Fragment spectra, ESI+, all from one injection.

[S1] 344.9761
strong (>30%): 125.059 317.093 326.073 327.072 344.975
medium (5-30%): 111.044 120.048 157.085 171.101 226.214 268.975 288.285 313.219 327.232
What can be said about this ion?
Small ions: 111.044 C6H7O2+. RT = 0.4 min

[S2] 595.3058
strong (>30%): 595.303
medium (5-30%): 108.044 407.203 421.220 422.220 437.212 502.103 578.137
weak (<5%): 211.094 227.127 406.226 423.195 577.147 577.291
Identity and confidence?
Small ions: 108.044 C6H6NO+. RT = 0.5 min

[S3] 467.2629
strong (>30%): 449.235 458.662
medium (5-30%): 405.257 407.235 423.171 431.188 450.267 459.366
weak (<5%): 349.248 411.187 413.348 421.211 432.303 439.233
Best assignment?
Tentative composition C25H39O8+. A better scan would help confirm this. Some main peaks are unassigned, so the spectrum may be mixed. RT = 0.6 min

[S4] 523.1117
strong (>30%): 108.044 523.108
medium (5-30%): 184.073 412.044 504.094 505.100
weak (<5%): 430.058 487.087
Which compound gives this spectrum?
Precursor loses H2O to 505.100. Small ions: 108.044 C6H6NO+. Tentative formulas, best first: C29H19N2O8+ 0.35. RT = 0.7 min

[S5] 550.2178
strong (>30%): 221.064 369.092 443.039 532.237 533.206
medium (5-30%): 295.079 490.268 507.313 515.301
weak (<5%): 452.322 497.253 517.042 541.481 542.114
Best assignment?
Reads as siloxane background ion. A better scan would help confirm this. (p = 0.93). RT = 0.8 min

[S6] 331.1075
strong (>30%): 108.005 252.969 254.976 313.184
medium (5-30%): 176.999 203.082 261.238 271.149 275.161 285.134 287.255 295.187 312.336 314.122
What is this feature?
Tentative composition C20H15N2O3+. A better scan would help confirm this. Some main peaks are unassigned, so the spectrum may be mixed. RT = 1.1 min

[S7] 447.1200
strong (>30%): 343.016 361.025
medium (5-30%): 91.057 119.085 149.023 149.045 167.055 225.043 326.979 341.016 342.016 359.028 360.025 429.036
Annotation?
Small ions: 119.085 C9H11+. RT = 1.5 min

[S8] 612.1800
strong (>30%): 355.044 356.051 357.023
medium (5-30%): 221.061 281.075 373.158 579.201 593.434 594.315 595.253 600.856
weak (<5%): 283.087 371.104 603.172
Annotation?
Reads as siloxane background ion. A better scan would help confirm this. (p = 0.87). RT = 1.6 min

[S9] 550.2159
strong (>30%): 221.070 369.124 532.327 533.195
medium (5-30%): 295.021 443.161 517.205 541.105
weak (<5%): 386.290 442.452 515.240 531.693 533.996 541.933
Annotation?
Reads as siloxane background ion. A better scan would help confirm this. (p = 0.93). RT = 1.8 min

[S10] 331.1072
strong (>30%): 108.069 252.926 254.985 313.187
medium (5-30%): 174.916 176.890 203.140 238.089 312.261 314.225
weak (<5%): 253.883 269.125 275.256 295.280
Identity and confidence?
Tentative composition C20H15N2O3+. A better scan would help confirm this. Some main peaks are unassigned, so the spectrum may be mixed. RT = 2.2 min

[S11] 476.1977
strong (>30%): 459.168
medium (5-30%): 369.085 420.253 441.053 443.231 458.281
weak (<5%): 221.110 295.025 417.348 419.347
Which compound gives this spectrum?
Tentative formulas, best first: C30H26N3O3+ 0.12. RT = 2.7 min

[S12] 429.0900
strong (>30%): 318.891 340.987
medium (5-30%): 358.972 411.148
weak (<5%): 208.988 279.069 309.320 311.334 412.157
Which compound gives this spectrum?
Reads as inorganic or metal-containing ion. (p = 0.80). RT = 2.7 min

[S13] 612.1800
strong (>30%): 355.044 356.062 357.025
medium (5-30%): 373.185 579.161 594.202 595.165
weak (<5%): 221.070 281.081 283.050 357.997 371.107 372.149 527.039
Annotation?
Reads as siloxane background ion. A better scan would help confirm this. (p = 0.89). RT = 3.8 min

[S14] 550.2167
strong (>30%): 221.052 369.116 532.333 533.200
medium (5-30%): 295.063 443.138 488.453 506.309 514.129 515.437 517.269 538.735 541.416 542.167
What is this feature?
Reads as siloxane background ion. A better scan would help confirm this. (p = 0.93). RT = 3.8 min

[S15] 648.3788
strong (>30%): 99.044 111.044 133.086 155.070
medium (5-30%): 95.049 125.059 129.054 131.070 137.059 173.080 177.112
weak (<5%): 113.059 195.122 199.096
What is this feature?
Likely formula C28H54O15 ([M+NH4]+, ion C28H58NO15+). (p = 0.76). RT = 4.0 min.
Peaks:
- 95.049: C6H7O+
- 99.044: C5H7O2+
- 111.044: C6H7O2+
- 113.059: C6H9O2+
- 125.059: C7H9O2+
- 129.054: C6H9O3+
- 131.070: C6H11O3+
- 133.086: C6H13O3+
- 137.059: C8H9O2+
- 155.070: C8H11O3+
- 173.080: C8H13O4+
- 177.112: C8H17O4+
- 195.122: C8H19O5+
- 199.096: C10H15O4+

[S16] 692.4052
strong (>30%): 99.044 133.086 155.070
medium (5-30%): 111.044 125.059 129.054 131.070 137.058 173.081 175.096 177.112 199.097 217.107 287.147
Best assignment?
Tentative composition C30H62NO16+. (p = 0.52). RT = 4.0 min.
Peaks:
- 99.044: C5H7O2+
- 111.044: C6H7O2+
- 125.059: C7H9O2+
- 129.054: C6H9O3+
- 131.070: C6H11O3+
- 133.086: C6H13O3+
- 155.070: C8H11O3+
- 173.081: C8H13O4+
- 175.096: C8H15O4+
- 177.112: C8H17O4+
- 199.097: C10H15O4+
- 217.107: C10H17O5+
- 287.147: C14H23O6+

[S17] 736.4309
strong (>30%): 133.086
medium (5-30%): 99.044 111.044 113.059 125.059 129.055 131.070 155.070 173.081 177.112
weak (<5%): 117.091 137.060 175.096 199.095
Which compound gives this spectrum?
Tentative composition C32H66NO17+. (p = 0.57). RT = 4.0 min.
Peaks:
- 99.044: C5H7O2+
- 111.044: C6H7O2+
- 113.059: C6H9O2+
- 117.091: C6H13O2+
- 125.059: C7H9O2+
- 129.055: C6H9O3+
- 131.070: C6H11O3+
- 133.086: C6H13O3+
- 137.060: C8H9O2+
- 155.070: C8H11O3+
- 173.081: C8H13O4+
- 175.096: C8H15O4+
- 177.112: C8H17O4+

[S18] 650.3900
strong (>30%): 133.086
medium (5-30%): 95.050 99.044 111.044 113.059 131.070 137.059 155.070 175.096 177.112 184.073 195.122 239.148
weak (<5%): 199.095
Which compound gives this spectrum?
Small ions: 155.070 C8H11O3+, 133.086 C6H13O3+, 131.070 C6H11O3+, 111.044 C6H7O2+, 95.050 C6H7O+. Possible markers: 133.086 (polyethylene glycol unit). Tentative formulas, best first: C35H56NO10+ 0.26. RT = 4.1 min

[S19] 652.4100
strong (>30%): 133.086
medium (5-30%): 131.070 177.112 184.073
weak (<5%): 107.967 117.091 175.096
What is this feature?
[M+NH4]+ of C28H58O15; best candidate, uncertain: HO-PEG14-OH, OCCOCCOCCOCCOCCOCCOCCOCCOCCOCCOCCOCCOCCOCCO. Class: Organooxygen compounds. (p = 0.61). RT = 4.1 min.
Chance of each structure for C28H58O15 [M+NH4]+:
- HO-PEG14-OH, OCCOCCOCCOCCOCCOCCOCCOCCOCCOCCOCCOCCOCCOCCO, p=61%
- not listed, p=39%
Peaks:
- 131.070: C6H11O3+
- 133.086: C6H13O3+
- 177.112: C8H17O4+

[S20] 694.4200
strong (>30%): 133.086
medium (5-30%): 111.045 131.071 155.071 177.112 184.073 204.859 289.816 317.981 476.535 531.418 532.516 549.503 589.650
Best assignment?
Small ions: 155.071 C8H11O3+, 133.086 C6H13O3+, 131.071 C6H11O3+, 111.045 C6H7O2+. Possible markers: 133.086 (polyethylene glycol unit). RT = 4.2 min

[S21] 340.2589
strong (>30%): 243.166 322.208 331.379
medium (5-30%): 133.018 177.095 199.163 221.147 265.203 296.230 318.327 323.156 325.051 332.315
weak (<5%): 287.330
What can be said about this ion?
Tentative composition C18H34N3O3+. A better scan would help confirm this. Some main peaks are unassigned, so the spectrum may be mixed. RT = 4.4 min

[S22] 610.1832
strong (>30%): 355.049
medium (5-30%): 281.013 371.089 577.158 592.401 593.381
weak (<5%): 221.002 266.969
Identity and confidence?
Reads as siloxane background ion. A better scan would help confirm this. (p = 0.93). RT = 4.6 min

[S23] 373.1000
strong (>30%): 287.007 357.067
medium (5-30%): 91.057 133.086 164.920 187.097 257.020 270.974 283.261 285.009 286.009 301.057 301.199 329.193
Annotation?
Small ions: 133.086 C6H13O3+. RT = 4.6 min

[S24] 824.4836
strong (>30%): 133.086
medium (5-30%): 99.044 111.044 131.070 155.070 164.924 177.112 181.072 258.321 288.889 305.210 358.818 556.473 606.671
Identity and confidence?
Small ions: 155.070 C8H11O3+, 133.086 C6H13O3+, 111.044 C6H7O2+. Possible markers: 133.086 (polyethylene glycol unit). RT = 4.7 min

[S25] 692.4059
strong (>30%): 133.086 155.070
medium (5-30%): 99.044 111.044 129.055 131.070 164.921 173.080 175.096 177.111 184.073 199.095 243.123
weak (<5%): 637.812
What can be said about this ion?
Tentative composition C30H62NO16+. (p = 0.52). RT = 5.1 min.
Peaks:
- 99.044: C5H7O2+
- 111.044: C6H7O2+
- 129.055: C6H9O3+
- 131.070: C6H11O3+
- 133.086: C6H13O3+
- 155.070: C8H11O3+
- 175.096: C8H15O4+
- 177.111: C8H17O4+
- 184.073: C9H12O4+•
- 243.123: C12H19O5+

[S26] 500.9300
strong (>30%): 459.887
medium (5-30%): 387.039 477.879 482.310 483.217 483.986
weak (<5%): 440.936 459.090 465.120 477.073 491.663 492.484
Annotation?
Reads as inorganic or metal-containing ion. A better scan would help confirm this. (p = 0.78). RT = 5.3 min

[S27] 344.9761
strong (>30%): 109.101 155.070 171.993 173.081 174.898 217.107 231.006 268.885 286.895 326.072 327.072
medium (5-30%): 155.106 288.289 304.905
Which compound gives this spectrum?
Small ions: 109.101 C8H13+. RT = 5.7 min

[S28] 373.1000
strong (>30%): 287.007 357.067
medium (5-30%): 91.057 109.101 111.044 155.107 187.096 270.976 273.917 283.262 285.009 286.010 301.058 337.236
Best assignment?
Small ions: 111.044 C6H7O2+, 109.101 C8H13+. RT = 5.7 min

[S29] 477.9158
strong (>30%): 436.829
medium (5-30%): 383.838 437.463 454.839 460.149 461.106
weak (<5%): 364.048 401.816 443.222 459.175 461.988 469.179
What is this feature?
Reads as inorganic or metal-containing ion. A better scan would help confirm this. (p = 0.78). RT = 6.1 min

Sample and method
Source: Homo sapiens
Instrument: LTQ Orbitrap Velos
Study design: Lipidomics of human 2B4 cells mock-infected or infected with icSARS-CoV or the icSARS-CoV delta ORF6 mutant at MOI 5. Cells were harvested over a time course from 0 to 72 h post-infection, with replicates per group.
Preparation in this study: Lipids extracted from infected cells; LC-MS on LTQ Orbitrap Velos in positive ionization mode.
This injection: material: cells; strain: 2B4; time: 48 h post-infection; method: lipidomics, positive ionization, LTQ Orbitrap Velos; treatment: icSARS-CoV infection; dose: MOI 5
Title: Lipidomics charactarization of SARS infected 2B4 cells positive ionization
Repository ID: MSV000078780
